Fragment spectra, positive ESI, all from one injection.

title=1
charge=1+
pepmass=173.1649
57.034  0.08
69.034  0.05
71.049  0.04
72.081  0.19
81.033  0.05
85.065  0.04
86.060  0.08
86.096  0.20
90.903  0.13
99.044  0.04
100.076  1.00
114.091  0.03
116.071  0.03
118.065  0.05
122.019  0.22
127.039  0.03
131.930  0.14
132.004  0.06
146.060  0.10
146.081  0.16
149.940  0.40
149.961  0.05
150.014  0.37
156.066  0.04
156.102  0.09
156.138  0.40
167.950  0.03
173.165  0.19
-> Likely formula C9H20N2O ([M+H]+, ion C9H21N2O+). tR 57 s.
Fragment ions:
173.165 = C9H21N2O+ precursor
156.138 = C9H18NO+ (NH3 lost)
100.076 = C5H10NO+ (C4H11N lost)
86.096 = C5H12N+ (C4H9NO lost)
86.060 = C4H8NO+ (C5H13N lost)
81.033 = C5H5O+ (C4H16N2 lost)
72.081 = C4H10N+
71.049 = C4H7O+
69.034 = C4H5O+
57.034 = C3H5O+

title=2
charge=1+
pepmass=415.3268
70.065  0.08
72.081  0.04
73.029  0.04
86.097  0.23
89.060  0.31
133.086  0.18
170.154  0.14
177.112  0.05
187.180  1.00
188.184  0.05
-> Low-mass fragments fit 170.154 C10H20NO+, 89.060 C4H9O2+, 86.097 C5H12N+, 70.065 C4H8N+. No formula scored well. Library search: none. tR 59 s.

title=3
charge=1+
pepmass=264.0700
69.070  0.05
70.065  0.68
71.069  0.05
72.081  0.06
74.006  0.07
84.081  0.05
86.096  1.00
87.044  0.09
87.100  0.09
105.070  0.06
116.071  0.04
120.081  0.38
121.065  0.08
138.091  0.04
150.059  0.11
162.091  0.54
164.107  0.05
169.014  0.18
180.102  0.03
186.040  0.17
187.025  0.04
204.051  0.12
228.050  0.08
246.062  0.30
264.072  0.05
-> Low-mass fragments fit 121.065 C8H9O+, 120.081 C8H10N+, 105.070 C8H9+, 87.044 C4H7O2+, 72.081 C4H10N+, 70.065 C4H8N+, 69.070 C5H9+. No formula scored well. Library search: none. tR 59 s.

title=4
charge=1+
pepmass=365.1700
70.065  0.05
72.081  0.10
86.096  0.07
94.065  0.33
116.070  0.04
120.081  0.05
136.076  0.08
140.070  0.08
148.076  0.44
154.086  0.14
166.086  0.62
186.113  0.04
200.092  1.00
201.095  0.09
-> Best ion formula, uncertain: C18H25N2O6+. tR 61 s.
Fragment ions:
200.092 = C9H14NO4+
166.086 = C9H12NO2+
154.086 = C8H12NO2+
148.076 = C9H10NO+
140.070 = C7H10NO2+
136.076 = C8H10NO+
120.081 = C8H10N+
116.070 = C5H10NO2+
94.065 = C6H8N+
86.096 = C5H12N+
72.081 = C4H10N+
70.065 = C4H8N+

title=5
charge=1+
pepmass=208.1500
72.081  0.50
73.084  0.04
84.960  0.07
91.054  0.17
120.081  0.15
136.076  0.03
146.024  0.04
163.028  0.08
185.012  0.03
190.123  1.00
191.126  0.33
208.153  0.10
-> Low-mass fragments fit 72.081 C4H10N+. No formula scored well. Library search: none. tR 63 s.

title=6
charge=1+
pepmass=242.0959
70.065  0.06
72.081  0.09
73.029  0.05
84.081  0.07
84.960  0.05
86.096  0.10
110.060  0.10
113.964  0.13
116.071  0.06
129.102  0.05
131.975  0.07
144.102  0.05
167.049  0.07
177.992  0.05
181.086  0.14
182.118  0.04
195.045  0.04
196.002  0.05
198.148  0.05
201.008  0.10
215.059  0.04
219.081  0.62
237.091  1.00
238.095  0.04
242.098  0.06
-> Low-mass fragments fit 116.071 C5H10NO2+, 110.060 C6H8NO+, 86.096 C5H12N+, 84.081 C5H10N+, 72.081 C4H10N+, 70.065 C4H8N+. No formula scored well. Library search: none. tR 67 s.

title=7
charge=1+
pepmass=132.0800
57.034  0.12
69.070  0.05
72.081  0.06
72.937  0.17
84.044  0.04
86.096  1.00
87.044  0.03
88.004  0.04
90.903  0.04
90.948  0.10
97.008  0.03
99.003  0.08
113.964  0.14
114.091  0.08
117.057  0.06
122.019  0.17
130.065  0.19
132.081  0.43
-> Best ion formula, uncertain: C9H10N+. Some main peaks are unassigned, so the spectrum may be mixed. tR 73 s.

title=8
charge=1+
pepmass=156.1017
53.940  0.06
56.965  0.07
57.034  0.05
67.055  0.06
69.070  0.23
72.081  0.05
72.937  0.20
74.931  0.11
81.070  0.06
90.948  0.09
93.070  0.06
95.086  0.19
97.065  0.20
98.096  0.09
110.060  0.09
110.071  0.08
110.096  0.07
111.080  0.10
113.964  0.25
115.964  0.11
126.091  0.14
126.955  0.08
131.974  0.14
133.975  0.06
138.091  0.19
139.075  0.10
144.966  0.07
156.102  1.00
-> Ion formula C8H14NO2+; adduct and structure open. tR 74 s.
Fragment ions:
156.102 = C8H14NO2+ precursor
139.075 = C8H11O2+ (NH3 lost)
138.091 = C8H12NO+ (H2O lost)
126.091 = C7H12NO+ (CH2O lost)
111.080 = C7H11O+ (CH3NO lost)
110.096 = C7H12N+ (CH2O2 lost)
110.060 = C6H8NO+ (C2H6O lost)
98.096 = C6H12N+ (C2H2O2 lost)
97.065 = C6H9O+ (C2H5NO lost)
95.086 = C7H11+ (CH3NO2 lost)
93.070 = C7H9+ (CH5NO2 lost)
81.070 = C6H9+ (C2H5NO2 lost)
72.081 = C4H10N+ (C4H4O2 lost)
69.070 = C5H9+ (C3H5NO2 lost)
67.055 = C5H7+ (C3H7NO2 lost)
57.034 = C3H5O+ (C5H9NO lost)

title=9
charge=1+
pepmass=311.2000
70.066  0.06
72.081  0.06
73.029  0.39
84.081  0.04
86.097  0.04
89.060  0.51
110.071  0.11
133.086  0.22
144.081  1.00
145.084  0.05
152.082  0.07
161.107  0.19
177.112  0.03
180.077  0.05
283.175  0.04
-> Low-mass fragments fit 161.107 C10H13N2+, 133.086 C6H13O3+, 110.071 C5H8N3+, 89.060 C4H9O2+, 73.029 C3H5O2+, 72.081 C4H10N+, 70.066 C4H8N+. No formula scored well. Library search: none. tR 77 s.

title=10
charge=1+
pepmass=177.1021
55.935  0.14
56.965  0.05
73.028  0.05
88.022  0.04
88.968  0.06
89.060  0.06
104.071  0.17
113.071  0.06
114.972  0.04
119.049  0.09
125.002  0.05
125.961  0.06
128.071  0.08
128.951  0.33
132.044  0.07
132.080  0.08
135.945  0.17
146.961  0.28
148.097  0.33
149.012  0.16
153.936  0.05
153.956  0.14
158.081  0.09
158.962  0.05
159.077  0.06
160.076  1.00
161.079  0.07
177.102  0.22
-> Likely formula C10H12N2O ([M+H]+, ion C10H13N2O+). Some main peaks are unassigned, so the spectrum may be mixed. tR 78 s.

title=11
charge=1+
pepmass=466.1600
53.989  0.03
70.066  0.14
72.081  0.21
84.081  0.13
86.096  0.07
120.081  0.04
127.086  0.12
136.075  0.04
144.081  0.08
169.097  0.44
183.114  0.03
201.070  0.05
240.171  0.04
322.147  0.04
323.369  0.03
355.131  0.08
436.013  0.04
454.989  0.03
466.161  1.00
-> Formula candidates: C24H24N3O7+, score 0.53. The first would be C24H23N3O7 as [M+H]+. If C24H24N3O7+: peaks explained: 201.070 C16H9+, 183.114 C9H15N2O2+, 169.097 C8H13N2O2+, 144.081 C10H10N+, 136.075 C8H10NO+, 127.086 C6H11N2O+, 120.081 C8H10N+, 86.096 C5H12N+, 84.081 C5H10N+, 72.081 C4H10N+, 70.066 C4H8N+. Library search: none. tR 79 s.

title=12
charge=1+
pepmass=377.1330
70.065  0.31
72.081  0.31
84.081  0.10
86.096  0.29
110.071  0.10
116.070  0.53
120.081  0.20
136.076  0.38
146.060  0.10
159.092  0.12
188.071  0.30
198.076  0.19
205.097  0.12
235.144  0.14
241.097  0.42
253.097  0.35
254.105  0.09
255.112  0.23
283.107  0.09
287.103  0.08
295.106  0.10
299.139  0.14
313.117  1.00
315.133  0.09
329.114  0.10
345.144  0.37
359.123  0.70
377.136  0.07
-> Best ion formula, uncertain: C18H21N2O7+. tR 83 s.
Fragment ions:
377.136 = C18H21N2O7+ precursor
359.123 = C18H19N2O6+ (H2O lost)
329.114 = C17H17N2O5+ (CH4O2 lost)
315.133 = C17H19N2O4+ (CH2O3 lost)
313.117 = C17H17N2O4+ (CH2O2 + H2O lost)
299.139 = C17H19N2O3+ (CH2O4 lost)
295.106 = C17H15N2O3+ (CH6O4 lost)
287.103 = C15H15N2O4+ (C3H6O3 lost)
283.107 = C16H15N2O3+ (C2H6O4 lost)
255.112 = C15H15N2O2+
253.097 = C15H13N2O2+
241.097 = C14H13N2O2+
205.097 = C11H13N2O2+
198.076 = C9H12NO4+
188.071 = C11H10NO2+
159.092 = C10H11N2+
146.060 = C9H8NO+
136.076 = C8H10NO+
120.081 = C8H10N+
116.070 = C5H10NO2+
86.096 = C5H12N+
84.081 = C5H10N+
72.081 = C4H10N+
70.065 = C4H8N+

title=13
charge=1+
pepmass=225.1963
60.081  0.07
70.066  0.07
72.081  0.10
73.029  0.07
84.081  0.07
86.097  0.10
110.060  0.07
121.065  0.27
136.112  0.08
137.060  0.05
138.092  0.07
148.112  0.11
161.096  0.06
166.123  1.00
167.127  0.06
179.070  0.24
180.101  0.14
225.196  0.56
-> Losses from the precursor: C3H9N to 166.123. Formula candidates: C13H25N2O+, score 0.62. The first would be C13H24N2O as [M+H]+. If C13H25N2O+: assigned ions: 166.123 C10H16NO+, 148.112 C10H14N+, 138.092 C8H12NO+, 136.112 C9H14N+, 121.065 C8H9O+, 110.060 C6H8NO+, 86.097 C5H12N+, 84.081 C5H10N+, 72.081 C4H10N+, 70.066 C4H8N+, 60.081 C3H10N+. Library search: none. tR 83 s.

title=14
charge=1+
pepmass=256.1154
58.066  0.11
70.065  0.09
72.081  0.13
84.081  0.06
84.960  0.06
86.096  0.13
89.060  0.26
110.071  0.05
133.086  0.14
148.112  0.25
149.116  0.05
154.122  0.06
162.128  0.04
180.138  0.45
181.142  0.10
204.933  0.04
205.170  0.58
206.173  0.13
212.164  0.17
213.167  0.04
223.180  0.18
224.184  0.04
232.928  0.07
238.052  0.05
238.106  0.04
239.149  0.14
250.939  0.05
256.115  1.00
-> Best ion formula, uncertain: C10H19NNaO5+. This scan alone may not settle the call. Some main peaks are unassigned, so the spectrum may be mixed. tR 86 s.

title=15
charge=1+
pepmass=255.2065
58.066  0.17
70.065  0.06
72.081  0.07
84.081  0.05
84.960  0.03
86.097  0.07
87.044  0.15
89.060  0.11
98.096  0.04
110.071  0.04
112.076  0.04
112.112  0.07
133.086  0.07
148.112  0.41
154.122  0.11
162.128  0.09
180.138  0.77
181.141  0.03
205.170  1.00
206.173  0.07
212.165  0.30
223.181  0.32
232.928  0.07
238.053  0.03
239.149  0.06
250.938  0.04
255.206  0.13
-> Losses from the precursor: CH4O to 223.181. Low-mass fragments fit 112.112 C7H14N+, 89.060 C4H9O2+, 87.044 C4H7O2+, 86.097 C5H12N+, 72.081 C4H10N+, 70.065 C4H8N+, 58.066 C3H8N+. Formula candidates: C14H27N2O2+, score 0.35. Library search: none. tR 87 s.

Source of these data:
Source given for the study: environmental samples
Mass spectrometer: Q Exactive
Preparation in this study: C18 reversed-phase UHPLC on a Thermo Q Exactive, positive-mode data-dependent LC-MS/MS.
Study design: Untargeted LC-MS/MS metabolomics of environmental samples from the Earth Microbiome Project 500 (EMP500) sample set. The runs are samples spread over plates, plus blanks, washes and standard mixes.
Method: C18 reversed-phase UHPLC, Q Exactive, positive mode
Title: EMP 500 Metabolomics
